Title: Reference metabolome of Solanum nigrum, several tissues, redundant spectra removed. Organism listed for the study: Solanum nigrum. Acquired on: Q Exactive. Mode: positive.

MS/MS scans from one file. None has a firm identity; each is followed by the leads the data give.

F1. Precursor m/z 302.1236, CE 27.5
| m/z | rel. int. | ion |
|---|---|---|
| 67.0551 | 28 | C5H7+ |
| 69.0343 | 15 | C4H5O+ |
| 69.0707 | 13 | C5H9+ |
| 70.0660 | 13 | C4H8N+ |
| 72.0816 | 9 | C4H10N+ |
| 84.0815 | 20 | C5H10N+ |
| 85.0291 | 39 | C4H5O2+ |
| 86.0971 | 16 | C5H12N+ |
| 95.0497 | 43 | C6H7O+ |
| 97.0289 | 32 | C5H5O2+ |
| 112.0760 | 31 | C6H10NO+ (C7H10O6 lost) |
| 127.0390 | 8 | C6H7O3+ (C7H13NO4 lost) |
| 129.1023 | 11 |  |
| 140.0707 | 100 | C7H10NO2+ (C6H10O5 lost) |
| 182.0813 | 57 | C9H12NO3+ (C4H8O4 lost) |
| 206.0811 | 13 | C11H12NO3+ (C2H8O4 lost) |
| 248.0920 | 8 | C13H14NO4+ (3 H2O lost) |
| 287.0509 | 20 |  |
Ion C13H20NO7+, likely [M+H]+ of C13H19NO7; structure open. (p = 0.84).
Possible structures for C13H19NO7 [M+H]+ (probability): 0.39 CCC1=C(C)C(=O)N(C2OC(CO)C(O)C(O)C2O)C1=O | 0.61 other

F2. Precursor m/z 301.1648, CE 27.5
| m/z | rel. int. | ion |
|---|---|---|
| 57.0344 | 18 | C3H5O+ |
| 67.0551 | 27 | C5H7+ |
| 79.0550 | 26 | C6H7+ |
| 81.0706 | 30 | C6H9+ |
| 91.0548 | 20 | C7H7+ |
| 93.0704 | 41 | C7H9+ |
| 107.0496 | 16 | C7H7O+ (C8H18O5 lost) |
| 107.0859 | 22 | C8H11+ (C7H14O6 lost) |
| 121.1014 | 31 | C9H13+ (C6H12O6 lost) |
| 135.1170 | 17 | C10H15+ (C5H10O6 lost) |
| 145.1013 | 23 | C11H13+ (C4H12O6 lost) |
| 163.1118 | 33 | C11H15O+ (C4H10O5 lost) |
| 169.0862 | 21 | C9H13O3+ (C6H12O3 lost) |
| 191.1067 | 23 | C12H15O2+ (C3H10O4 lost) |
| 209.1176 | 20 | C12H17O3+ (C3H8O3 lost) |
| 285.0392 | 16 |  |
| 286.0473 | 100 |  |
| 301.1643 | 59 | precursor |
Tentative composition C15H25O6+. (p = 0.81)

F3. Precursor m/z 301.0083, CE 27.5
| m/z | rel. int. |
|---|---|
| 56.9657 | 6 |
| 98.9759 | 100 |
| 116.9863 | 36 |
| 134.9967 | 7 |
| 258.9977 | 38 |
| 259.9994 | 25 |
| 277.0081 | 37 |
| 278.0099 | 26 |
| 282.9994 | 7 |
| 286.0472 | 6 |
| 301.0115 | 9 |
Probably not a sample metabolite as such: calcium adduct ion, CaC13H11NO3S+. (p = 0.52)

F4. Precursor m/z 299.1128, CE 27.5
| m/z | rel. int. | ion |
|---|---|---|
| 67.0551 | 31 | C5H7+ |
| 79.0551 | 8 | C6H7+ |
| 81.0707 | 26 | C6H9+ |
| 91.0548 | 6 | C7H7+ |
| 93.0704 | 9 | C7H9+ |
| 95.0497 | 6 | C6H7O+ |
| 95.0861 | 13 | C7H11+ |
| 105.0704 | 5 | C8H9+ (C6H10O7 lost) |
| 109.1016 | 69 | C8H13+ (C6H6O7 lost) |
| 119.0859 | 7 | C9H11+ (C5H8O7 lost) |
| 121.1018 | 5 | C9H13+ (C5H6O7 lost) |
| 125.0600 | 7 | C7H9O2+ (C7H10O5 lost) |
| 137.0963 | 100 | C9H13O+ (C5H6O6 lost) |
| 155.1069 | 21 | C9H15O2+ (C5H4O5 lost) |
| 165.0912 | 79 | C10H13O2+ (C4H6O5 lost) |
| 183.1018 | 11 | C10H15O3+ (C4H4O4 lost) |
| 201.1123 | 12 | C10H17O4+ (C4H2O3 lost) |
| 267.1593 | 11 |  |
Tentative composition C14H19O7+. (p = 0.83)

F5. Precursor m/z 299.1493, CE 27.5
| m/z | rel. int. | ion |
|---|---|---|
| 55.0551 | 16 | C4H7+ |
| 67.0551 | 35 | C5H7+ |
| 79.0550 | 21 | C6H7+ |
| 81.0706 | 100 | C6H9+ |
| 91.0548 | 27 | C7H7+ |
| 93.0705 | 27 | C7H9+ |
| 95.0862 | 50 | C7H11+ |
| 99.0081 | 11 | C4H3O3+ |
| 105.0704 | 37 | C8H9+ (C7H14O6 lost) |
| 107.0859 | 19 | C8H11+ (C7H12O6 lost) |
| 119.0858 | 22 | C9H11+ (C6H12O6 lost) |
| 121.1016 | 25 | C9H13+ (C6H10O6 lost) |
| 123.1172 | 91 | C9H15+ (C6H8O6 lost) |
| 133.1014 | 20 | C10H13+ (C5H10O6 lost) |
| 137.1327 | 18 | C10H17+ (C5H6O6 lost) |
| 147.1170 | 50 | C11H15+ (C4H8O6 lost) |
| 165.1277 | 61 | C11H17O+ (C4H6O5 lost) |
| 299.1506 | 22 | precursor |
Tentative composition C15H23O6+. (p = 0.81)

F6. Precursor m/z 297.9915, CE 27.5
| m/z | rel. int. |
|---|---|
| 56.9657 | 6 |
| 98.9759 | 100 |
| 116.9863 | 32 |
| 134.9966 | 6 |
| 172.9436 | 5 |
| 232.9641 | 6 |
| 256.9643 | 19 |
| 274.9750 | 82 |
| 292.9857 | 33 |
Likely inorganic or metal-containing ion. (p = 0.80)

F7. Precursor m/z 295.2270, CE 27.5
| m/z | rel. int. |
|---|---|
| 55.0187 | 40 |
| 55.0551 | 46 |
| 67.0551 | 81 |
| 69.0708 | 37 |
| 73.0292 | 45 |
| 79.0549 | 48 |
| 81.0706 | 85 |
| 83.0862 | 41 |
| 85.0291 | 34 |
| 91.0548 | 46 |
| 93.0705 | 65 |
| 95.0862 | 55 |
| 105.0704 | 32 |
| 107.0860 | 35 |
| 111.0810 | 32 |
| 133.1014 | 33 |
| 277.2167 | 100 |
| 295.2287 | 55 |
Losses from the precursor: H2O to 277.2167. Low-mass fragments fit 133.1014 C10H13+, 111.0810 C7H11O+, 107.0860 C8H11+, 105.0704 C8H9+, 95.0862 C7H11+, 93.0705 C7H9+, 91.0548 C7H7+, 85.0291 C4H5O2+, 83.0862 C6H11+, 81.0706 C6H9+, 79.0549 C6H7+. Possible markers: 91.0548 (benzyl or tropylium). No formula scored well. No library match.

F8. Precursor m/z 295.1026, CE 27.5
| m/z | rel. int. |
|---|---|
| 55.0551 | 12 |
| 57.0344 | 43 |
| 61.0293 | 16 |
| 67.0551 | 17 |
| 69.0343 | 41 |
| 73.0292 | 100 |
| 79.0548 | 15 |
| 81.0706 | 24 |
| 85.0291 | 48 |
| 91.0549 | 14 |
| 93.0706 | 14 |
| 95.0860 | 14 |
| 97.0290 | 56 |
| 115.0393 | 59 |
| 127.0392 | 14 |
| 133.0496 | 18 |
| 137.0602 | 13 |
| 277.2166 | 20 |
Losses from the precursor: C6H10O5 to 133.0496, C6H12O6 to 115.0393. Low-mass fragments fit 127.0392 C6H7O3+, 115.0393 C5H7O3+, 97.0290 C5H5O2+, 95.0860 C7H11+, 93.0706 C7H9+, 91.0549 C7H7+, 85.0291 C4H5O2+, 81.0706 C6H9+, 79.0548 C6H7+. No formula scored well. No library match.

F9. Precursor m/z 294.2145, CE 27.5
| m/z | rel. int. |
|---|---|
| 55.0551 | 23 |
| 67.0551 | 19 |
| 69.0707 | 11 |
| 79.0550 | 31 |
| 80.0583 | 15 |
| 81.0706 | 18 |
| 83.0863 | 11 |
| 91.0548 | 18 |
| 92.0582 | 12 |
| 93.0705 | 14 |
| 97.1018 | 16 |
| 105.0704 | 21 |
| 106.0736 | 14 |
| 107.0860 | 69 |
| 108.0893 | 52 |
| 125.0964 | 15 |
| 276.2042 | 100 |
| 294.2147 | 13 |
Losses from the precursor: H2O to 276.2042. Low-mass fragments fit 125.0964 C8H13O+, 97.1018 C7H13+, 93.0705 C7H9+, 91.0548 C7H7+, 83.0863 C6H11+, 81.0706 C6H9+, 79.0550 C6H7+. Possible markers: 91.0548 (benzyl or tropylium). No formula scored well. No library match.

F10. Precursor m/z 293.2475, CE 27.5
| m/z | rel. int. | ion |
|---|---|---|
| 55.0551 | 10 | C4H7+ |
| 67.0551 | 94 | C5H7+ |
| 69.0707 | 12 | C5H9+ |
| 79.0550 | 18 | C6H7+ |
| 81.0706 | 100 | C6H9+ |
| 83.0862 | 9 | C6H11+ |
| 91.0547 | 9 | C7H7+ |
| 93.0704 | 18 | C7H9+ |
| 95.0861 | 86 | C7H11+ (C12H22O2 lost) |
| 105.0704 | 9 | C8H9+ (C11H24O2 lost) |
| 107.0859 | 14 | C8H11+ (C11H22O2 lost) |
| 109.1016 | 35 | C8H13+ (C11H20O2 lost) |
| 119.0856 | 10 | C9H11+ (C10H22O2 lost) |
| 121.1015 | 11 | C9H13+ (C10H20O2 lost) |
| 123.1171 | 16 | C9H15+ (C10H18O2 lost) |
| 137.1325 | 10 | C10H17+ (C9H16O2 lost) |
| 275.2009 | 20 |  |
| 293.2477 | 16 | precursor |
Tentatively the lipid FA 18:3 methyl ester (C19H32O2, [M+H]+). (p = 0.59)

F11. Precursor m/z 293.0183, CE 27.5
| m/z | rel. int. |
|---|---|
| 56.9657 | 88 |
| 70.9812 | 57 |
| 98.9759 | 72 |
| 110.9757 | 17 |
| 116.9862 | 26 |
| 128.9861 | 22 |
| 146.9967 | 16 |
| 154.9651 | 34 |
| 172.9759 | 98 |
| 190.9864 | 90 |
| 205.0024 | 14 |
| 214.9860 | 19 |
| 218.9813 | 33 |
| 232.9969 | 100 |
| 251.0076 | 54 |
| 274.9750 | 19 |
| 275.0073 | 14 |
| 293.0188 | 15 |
Probably not a sample metabolite as such: calcium adduct ion, CaC8H13O9+. (p = 0.70)

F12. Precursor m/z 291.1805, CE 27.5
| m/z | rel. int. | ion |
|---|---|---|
| 69.0708 | 6 | C5H9+ |
| 81.0706 | 5 | C6H9+ |
| 85.0291 | 5 | C4H5O2+ |
| 123.0443 | 61 | C7H7O2+ (C7H20O4 lost) |
| 125.0964 | 5 | C8H13O+ (C6H14O5 lost) |
| 130.0654 | 14 |  |
| 132.0809 | 5 |  |
| 139.0391 | 100 | C7H7O3+ (C7H20O3 lost) |
| 147.0443 | 20 | C9H7O2+ (C5H20O4 lost) |
| 159.0919 | 13 |  |
| 161.0600 | 8 |  |
| 165.0550 | 14 |  |
| 188.0708 | 6 |  |
| 207.0652 | 6 |  |
| 227.0818 | 7 |  |
| 237.1487 | 14 | C14H21O3+ (3 H2O lost) |
| 245.0924 | 15 |  |
| 273.1899 | 7 |  |
Tentative composition C14H27O6+. (p = 0.82)

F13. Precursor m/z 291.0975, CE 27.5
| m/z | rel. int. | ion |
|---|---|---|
| 118.0654 | 13 | C8H8N+ (C6H7NO5 lost) |
| 130.0652 | 97 | C9H8N+ (C5H7NO5 lost) |
| 132.0809 | 34 | C9H10N+ (C5H5NO5 lost) |
| 142.0651 | 13 | C10H8N+ (C4H7NO5 lost) |
| 144.0805 | 5 | C10H10N+ (C4H5NO5 lost) |
| 146.0600 | 17 | C9H8NO+ (C5H7NO4 lost) |
| 159.0918 | 94 | C10H11N2+ (C4H4O5 lost) |
| 160.0757 | 7 | C10H10NO+ (C4H5NO4 lost) |
| 170.0601 | 33 | C11H8NO+ (C3H7NO4 lost) |
| 183.0919 | 6 | C12H11N2+ (C2H4O5 lost) |
| 184.0757 | 16 | C12H10NO+ (C2H5NO4 lost) |
| 185.0711 | 41 | C11H9N2O+ (C3H6O4 lost) |
| 188.0706 | 40 | C11H10NO2+ (C3H5NO3 lost) |
| 200.0708 | 9 | C12H10NO2+ (C2H5NO3 lost) |
| 201.1022 | 13 | C12H13N2O+ (C2H2O4 lost) |
| 227.0815 | 47 | C13H11N2O2+ (CH2O2 + H2O lost) |
| 245.0922 | 100 | C13H13N2O3+ (CH2O2 lost) |
| 273.0869 | 14 | C14H13N2O4+ (H2O lost) |
Tentatively Malonyltryptophan, O=C(O)CC(=O)NC(Cc1c[nH]c2ccccc12)C(=O)O (C14H14N2O5, [M+H]+). Class: Carboxylic acids and derivatives. (p = 0.68).
Possible structures for C14H14N2O5 [M+H]+ (probability): 0.68 Malonyltryptophan, O=C(O)CC(=O)NC(Cc1c[nH]c2ccccc12)C(=O)O | 0.32 other

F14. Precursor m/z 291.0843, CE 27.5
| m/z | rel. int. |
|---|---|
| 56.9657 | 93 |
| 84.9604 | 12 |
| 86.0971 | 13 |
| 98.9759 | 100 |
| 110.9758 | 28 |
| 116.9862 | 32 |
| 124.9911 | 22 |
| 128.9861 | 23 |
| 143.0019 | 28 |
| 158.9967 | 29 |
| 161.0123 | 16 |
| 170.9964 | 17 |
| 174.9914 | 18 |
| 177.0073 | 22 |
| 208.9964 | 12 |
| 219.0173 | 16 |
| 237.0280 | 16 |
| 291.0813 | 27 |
Probably not a sample metabolite as such: calcium adduct ion, CaC7H20N2O6Na+. (p = 0.65)

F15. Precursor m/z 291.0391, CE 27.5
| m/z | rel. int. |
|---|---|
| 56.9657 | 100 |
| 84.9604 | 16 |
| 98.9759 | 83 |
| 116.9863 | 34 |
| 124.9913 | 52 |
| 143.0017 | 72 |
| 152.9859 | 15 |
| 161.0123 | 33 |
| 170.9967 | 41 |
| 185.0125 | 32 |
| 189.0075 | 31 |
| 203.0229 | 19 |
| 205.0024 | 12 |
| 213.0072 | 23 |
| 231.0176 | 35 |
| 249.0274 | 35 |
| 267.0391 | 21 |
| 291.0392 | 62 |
Probably not a sample metabolite as such: calcium adduct ion, CaC9H15O8+. (p = 0.93)

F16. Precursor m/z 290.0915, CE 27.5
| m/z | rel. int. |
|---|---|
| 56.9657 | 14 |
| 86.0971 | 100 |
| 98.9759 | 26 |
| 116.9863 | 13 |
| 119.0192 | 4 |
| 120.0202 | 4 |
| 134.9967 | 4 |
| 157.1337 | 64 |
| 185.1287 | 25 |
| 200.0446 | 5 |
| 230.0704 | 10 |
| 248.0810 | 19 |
Losses from the precursor: C2H2O to 248.0810, C2H4O2 to 230.0704. Low-mass fragments fit 157.1337 C8H17N2O+, 86.0971 C5H12N+. Possible markers: 86.0971 (leucine or isoleucine immonium). No formula scored well. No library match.

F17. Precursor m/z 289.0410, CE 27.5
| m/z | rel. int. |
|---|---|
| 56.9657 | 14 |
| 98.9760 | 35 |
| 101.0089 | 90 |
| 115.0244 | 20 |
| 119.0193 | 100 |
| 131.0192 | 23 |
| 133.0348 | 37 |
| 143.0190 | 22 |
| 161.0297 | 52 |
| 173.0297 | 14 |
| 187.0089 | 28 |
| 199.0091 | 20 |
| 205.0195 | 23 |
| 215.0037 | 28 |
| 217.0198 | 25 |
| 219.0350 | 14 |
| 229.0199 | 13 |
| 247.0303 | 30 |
Losses from the precursor: C2H2O to 247.0303, C2H4O2 to 229.0199. No formula scored well. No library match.

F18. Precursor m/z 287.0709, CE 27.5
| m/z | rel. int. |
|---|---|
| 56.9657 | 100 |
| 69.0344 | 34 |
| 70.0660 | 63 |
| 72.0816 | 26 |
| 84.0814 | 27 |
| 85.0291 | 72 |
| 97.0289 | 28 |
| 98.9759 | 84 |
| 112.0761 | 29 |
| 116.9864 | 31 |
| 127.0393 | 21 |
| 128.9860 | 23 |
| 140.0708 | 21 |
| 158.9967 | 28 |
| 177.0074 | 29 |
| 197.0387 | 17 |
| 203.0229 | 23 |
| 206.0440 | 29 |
Low-mass fragments fit 140.0708 C7H10NO2+, 127.0393 C6H7O3+, 112.0761 C6H10NO+, 97.0289 C5H5O2+, 85.0291 C4H5O2+, 84.0814 C5H10N+. Possible markers: 84.0814 (lysine or pipecolate immonium). No formula scored well. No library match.

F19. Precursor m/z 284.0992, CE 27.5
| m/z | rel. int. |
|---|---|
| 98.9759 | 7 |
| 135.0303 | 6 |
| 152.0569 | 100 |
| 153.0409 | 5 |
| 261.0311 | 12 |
Losses from the precursor: C5H8O4 to 152.0569. Low-mass fragments fit 135.0303 C5H3N4O+. Tentative formulas, best first: C10H14N5O5+ (42% of fragment height). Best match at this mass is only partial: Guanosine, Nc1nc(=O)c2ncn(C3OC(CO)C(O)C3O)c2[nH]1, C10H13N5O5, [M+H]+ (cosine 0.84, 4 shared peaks).

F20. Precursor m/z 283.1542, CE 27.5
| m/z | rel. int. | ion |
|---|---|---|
| 55.0551 | 12 | C4H7+ |
| 57.0343 | 12 | C3H5O+ |
| 67.0551 | 17 | C5H7+ |
| 69.0706 | 11 | C5H9+ |
| 79.0550 | 26 | C6H7+ |
| 81.0706 | 23 | C6H9+ |
| 89.0603 | 10 | C4H9O2+ (C11H14O3 lost) |
| 93.0706 | 37 | C7H9+ (C8H14O5 lost) |
| 95.0862 | 42 | C7H11+ (C8H12O5 lost) |
| 107.0497 | 10 | C7H7O+ (C8H16O4 lost) |
| 107.0861 | 27 | C8H11+ (C7H12O5 lost) |
| 121.1010 | 12 | C9H13+ (C6H10O5 lost) |
| 135.1170 | 46 | C10H15+ (C5H8O5 lost) |
| 145.1010 | 23 | C11H13+ (C4H10O5 lost) |
| 163.1121 | 55 | C11H15O+ (C4H8O4 lost) |
| 181.1228 | 12 | C11H17O2+ (C4H6O3 lost) |
| 227.1280 | 100 | C12H19O4+ (C3H4O lost) |
| 283.1538 | 34 | precursor |
Ion C15H23O5+, likely [M+H]+ of C15H22O5; structure open. (p = 0.81)

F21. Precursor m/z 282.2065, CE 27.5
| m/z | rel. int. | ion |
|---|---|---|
| 87.0447 | 15 | C4H7O2+ (C12H21NO lost) |
| 119.0495 | 8 | C8H7O+ (C8H21NO2 lost) |
| 147.0441 | 30 | C9H7O2+ (C7H21NO lost) |
| 152.1434 | 14 | C10H18N+ (C6H10O3 lost) |
| 208.1331 | 4 | C12H18NO2+ (C4H10O lost) |
| 238.1801 | 100 | C14H24NO2+ (C2H4O lost) |
| 282.2063 | 86 | precursor |
Tentative composition C16H28NO3+. (p = 0.79)

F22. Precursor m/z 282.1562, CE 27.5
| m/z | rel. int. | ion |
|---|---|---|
| 136.0620 | 100 | C5H6N5+ (C7H14O3 lost) |
| 150.0776 | 9 | C6H8N5+ (C6H12O3 lost) |
| 250.1302 | 21 | C11H16N5O2+ (CH4O lost) |
| 282.1564 | 52 | precursor |
Ion C12H20N5O3+, likely [M+H]+ of C12H19N5O3; structure open. (p = 0.70)

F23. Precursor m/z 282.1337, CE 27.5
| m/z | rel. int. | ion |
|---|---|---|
| 70.0659 | 9 | C4H8N+ |
| 120.0811 | 4 | C8H10N+ (C6H10O5 lost) |
| 145.1013 | 28 | C11H13+ (C3H7NO5 lost) |
| 147.0804 | 17 | C10H11O+ (C4H9NO4 lost) |
| 165.0549 | 43 | C9H9O3+ (C5H11NO2 lost) |
| 172.1122 | 34 | C12H14N+ (C2H6O5 lost) |
| 173.0964 | 28 | C12H13O+ (C2H7NO4 lost) |
| 190.1228 | 12 | C12H16NO+ (C2H4O4 lost) |
| 193.0860 | 10 | C11H13O3+ (C3H7NO2 lost) |
| 219.1016 | 8 | C13H15O3+ (CH5NO2 lost) |
| 236.1283 | 100 | C13H18NO3+ (CH2O2 lost) |
| 282.1339 | 57 | precursor |
Tentatively CC(C)C(NC(Cc1ccc(O)cc1)C(=O)O)C(=O)O (C14H19NO5, [M+H]+). Class: Carboxylic acids and derivatives. (p = 0.52).
Possible structures for C14H19NO5 [M+H]+ (probability): 0.52 CC(C)C(NC(Cc1ccc(O)cc1)C(=O)O)C(=O)O | 0.48 other

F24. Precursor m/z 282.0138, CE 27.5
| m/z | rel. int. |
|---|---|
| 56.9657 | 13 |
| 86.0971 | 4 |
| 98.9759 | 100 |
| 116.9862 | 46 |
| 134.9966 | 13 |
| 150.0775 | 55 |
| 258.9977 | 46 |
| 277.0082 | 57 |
Probably not a sample metabolite as such: calcium adduct ion, CaC6H12NO9+. (p = 0.74)

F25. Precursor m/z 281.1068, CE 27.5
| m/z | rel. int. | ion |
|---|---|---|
| 81.0454 | 12 | C4H5N2+ |
| 82.0532 | 8 |  |
| 122.0716 | 21 | C6H8N3+ (C6H9NO2S lost) |
| 123.0794 | 100 | C6H9N3+• |
| 136.0618 | 5 |  |
| 165.0772 | 6 | C7H9N4O+ (C5H8OS lost) |
| 281.1068 | 82 | precursor |
Tentatively Cc1ncc(Cn2c(C)c(CCO)sc2=O)c(N)n1 (C12H16N4O2S, [M+H]+). (p = 0.66).
Possible structures for C12H16N4O2S [M+H]+ (probability): 0.66 Cc1ncc(Cn2c(C)c(CCO)sc2=O)c(N)n1 | 0.34 other
